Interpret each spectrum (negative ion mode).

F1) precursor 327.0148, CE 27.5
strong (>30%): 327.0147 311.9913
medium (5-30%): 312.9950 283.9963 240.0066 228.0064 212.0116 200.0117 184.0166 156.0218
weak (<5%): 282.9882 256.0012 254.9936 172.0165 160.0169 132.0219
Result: [M-H]- of C16H8O8; a weak lead is COc1c(O)cc2c(=O)oc3c4c(cc5c(=O)oc1c2c35)OCO4 or something close to it.
Chance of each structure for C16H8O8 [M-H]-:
- COc1c(O)cc2c(=O)oc3c4c(cc5c(=O)oc1c2c35)OCO4: 24%
- COc1cc2c(=O)oc3c4c(cc5c(=O)oc(c1O)c2c35)OCO4: 11%
- COc1c(O)cc2c(=O)oc3cc4c(c5c(=O)oc1c2c35)OCO4: 8%
- not listed: 57%

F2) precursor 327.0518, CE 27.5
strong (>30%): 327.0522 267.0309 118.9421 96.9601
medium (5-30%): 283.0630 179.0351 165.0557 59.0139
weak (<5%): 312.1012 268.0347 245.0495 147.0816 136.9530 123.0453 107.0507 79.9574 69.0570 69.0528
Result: Precursor loses C2H4O2 to 267.0309. Fragments with one fitting formula: 59.0139 C2H3O2-.

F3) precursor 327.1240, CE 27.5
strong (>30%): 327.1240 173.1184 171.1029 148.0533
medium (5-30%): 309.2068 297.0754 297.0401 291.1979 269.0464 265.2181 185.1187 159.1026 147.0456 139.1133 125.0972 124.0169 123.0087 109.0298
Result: Composition C19H19O5-; not identified further.

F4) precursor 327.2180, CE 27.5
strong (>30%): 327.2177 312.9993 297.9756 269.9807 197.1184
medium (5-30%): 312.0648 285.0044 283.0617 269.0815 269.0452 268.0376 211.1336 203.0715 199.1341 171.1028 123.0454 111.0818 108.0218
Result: Ion C18H31O5-, likely [M-H]- of C18H32O5; structure open.

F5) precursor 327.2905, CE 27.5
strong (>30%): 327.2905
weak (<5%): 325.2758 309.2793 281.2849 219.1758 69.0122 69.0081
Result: Composition C20H39O3-; not identified further.

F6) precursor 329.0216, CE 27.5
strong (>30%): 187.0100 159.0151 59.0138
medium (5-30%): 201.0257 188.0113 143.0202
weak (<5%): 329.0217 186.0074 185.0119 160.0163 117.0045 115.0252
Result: Fragments with one fitting formula: 59.0138 C2H3O2-. Formula candidates: C13H8F3N2O3S- (score 0.88, explains 100%). Top candidate: [M-H]- of C13H9F3N2O3S.

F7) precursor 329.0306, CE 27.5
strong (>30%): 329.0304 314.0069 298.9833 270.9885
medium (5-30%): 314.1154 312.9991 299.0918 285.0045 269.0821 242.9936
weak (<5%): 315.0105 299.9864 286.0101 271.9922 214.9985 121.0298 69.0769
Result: [M-H]- of C16H10O8; a weak lead is 3,4'-Di-O-methylellagic acid, COc1cc2c(=O)oc3c(OC)c(O)cc4c(=O)oc(c1O)c2c34 or something close to it.
Chance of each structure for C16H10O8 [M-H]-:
- COc1c(O)cc2c(=O)oc3c(OC)c(O)cc4c(=O)oc1c2c34: 8%
- 3,4'-Di-O-methylellagic acid, COc1cc2c(=O)oc3c(OC)c(O)cc4c(=O)oc(c1O)c2c34: 7%
- 2,3-Di-O-methylellagic acid, COc1cc2c(=O)oc3c(O)c(O)cc4c(=O)oc(c1OC)c2c34: 6%
- 4,4'-Di-O-methylellagic acid, COc1cc2c(=O)oc3c(O)c(OC)cc4c(=O)oc(c1O)c2c34: 3%
- not listed: 76%

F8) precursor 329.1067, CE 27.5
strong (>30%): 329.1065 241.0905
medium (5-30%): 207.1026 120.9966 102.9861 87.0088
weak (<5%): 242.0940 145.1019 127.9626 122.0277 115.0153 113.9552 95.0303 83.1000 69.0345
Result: Tentative composition C15H21O6S-.
Peak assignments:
- m/z 69.0345 C4H5O-
- m/z 87.0088 C3H3O3-
- m/z 102.9861 C3H3O2S-
- m/z 120.9966 C3H5O3S-
- m/z 207.1026 C12H15O3-
- m/z 241.0905 C12H17O3S-
- m/z 329.1065 precursor

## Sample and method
Species named by the depositors: Callistemon rigidus
MS platform: Q Exactive
Dataset: Reference metabolome of Callistemon rigidus, several tissues, redundant spectra removed
